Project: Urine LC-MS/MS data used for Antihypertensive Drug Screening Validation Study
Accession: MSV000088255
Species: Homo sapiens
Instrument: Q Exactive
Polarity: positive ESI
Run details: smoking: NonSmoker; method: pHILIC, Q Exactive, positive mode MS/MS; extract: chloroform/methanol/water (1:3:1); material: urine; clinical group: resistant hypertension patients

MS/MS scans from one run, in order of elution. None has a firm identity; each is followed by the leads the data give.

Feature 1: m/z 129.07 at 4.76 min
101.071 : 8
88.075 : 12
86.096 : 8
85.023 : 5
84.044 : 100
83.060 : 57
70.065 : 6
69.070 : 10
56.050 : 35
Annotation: Unassigned.

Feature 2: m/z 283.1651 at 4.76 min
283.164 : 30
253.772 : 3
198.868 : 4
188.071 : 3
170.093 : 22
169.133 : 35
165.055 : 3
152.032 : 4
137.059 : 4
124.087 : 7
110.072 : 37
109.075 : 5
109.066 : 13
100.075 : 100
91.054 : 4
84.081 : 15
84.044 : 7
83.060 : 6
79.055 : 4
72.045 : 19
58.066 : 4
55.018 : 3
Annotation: Small ions: 110.072 C5H8N3+, 100.075 C5H10NO+, 84.081 C5H10N+, 84.044 C4H6NO+, 72.045 C3H6NO+. Commonly read as 110.072 (histidine immonium), though other structures fit.

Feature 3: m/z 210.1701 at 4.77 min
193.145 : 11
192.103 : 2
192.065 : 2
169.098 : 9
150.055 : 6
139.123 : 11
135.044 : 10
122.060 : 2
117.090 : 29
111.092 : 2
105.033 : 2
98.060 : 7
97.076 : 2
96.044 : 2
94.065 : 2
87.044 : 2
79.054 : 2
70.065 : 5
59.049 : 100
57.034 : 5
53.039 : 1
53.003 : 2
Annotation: Small ions: 139.123 C8H15N2+.

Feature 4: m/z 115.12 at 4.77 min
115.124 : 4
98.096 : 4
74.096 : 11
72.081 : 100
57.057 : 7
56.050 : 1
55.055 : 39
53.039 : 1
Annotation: No confident match or formula.

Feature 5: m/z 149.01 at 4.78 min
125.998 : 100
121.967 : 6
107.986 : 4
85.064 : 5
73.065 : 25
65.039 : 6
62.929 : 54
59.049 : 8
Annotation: No confident match or formula.

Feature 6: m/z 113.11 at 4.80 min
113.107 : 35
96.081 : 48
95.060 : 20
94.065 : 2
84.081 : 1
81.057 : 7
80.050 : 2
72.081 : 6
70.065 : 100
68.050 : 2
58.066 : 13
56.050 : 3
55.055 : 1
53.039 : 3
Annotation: No confident match or formula.

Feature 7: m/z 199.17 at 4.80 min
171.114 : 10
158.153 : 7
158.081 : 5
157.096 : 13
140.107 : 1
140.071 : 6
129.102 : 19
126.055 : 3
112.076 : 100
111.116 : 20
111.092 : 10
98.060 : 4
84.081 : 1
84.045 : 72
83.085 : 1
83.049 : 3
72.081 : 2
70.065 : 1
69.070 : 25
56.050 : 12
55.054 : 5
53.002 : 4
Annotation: Small ions: 111.116 C8H15+, 69.070 C5H9+, 55.054 C4H7+.

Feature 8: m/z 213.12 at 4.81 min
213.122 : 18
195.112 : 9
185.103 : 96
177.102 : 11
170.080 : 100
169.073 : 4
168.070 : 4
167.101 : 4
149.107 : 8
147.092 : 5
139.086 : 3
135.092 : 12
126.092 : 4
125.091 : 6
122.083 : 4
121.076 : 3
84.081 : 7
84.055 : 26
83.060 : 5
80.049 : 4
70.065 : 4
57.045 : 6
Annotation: Small ions: 84.081 C5H10N+, 57.045 C2H5N2+.
